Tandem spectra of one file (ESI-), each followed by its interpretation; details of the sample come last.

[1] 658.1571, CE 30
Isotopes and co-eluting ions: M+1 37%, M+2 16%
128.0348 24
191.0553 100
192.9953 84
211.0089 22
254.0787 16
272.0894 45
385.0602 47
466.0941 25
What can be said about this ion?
Ion formula probably C26H32N3O15S-. Eluted at 3.3 min.
Peak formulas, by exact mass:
- 272.0894 C10H14N3O6-
- 254.0787 C10H12N3O5-
- 211.0089 C5H7O9-
- 192.9953 C9H5O3S-
- 191.0553 C7H11O6-
- 128.0348 C5H6NO3-

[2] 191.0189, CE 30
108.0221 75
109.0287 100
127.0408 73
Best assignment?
The ion is C6H7O7-. This scan alone may not settle the call. The spectrum may be mixed. Eluted at 3.3 min.

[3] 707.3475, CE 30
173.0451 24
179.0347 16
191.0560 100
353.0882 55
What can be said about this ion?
Ranked ion formulas (unconfirmed): C40H51O11- (score 0.28, explains 92%). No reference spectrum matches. The spectrum may be mixed. Eluted at 3.3 min.

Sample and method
Organism: Ipomoea batatas
Mass spectrometer: Shimadzu LCMS-9030
Run details: extract: 80% methanol; strain: Jane; material: leaves; method: reversed-phase C18, negative mode, Shimadzu LCMS-9030 qTOF; number: 3
Dataset: Metabolomic profiles of sweet potato (Ipomoea batatas) cultivars: Insights into biochemical differences
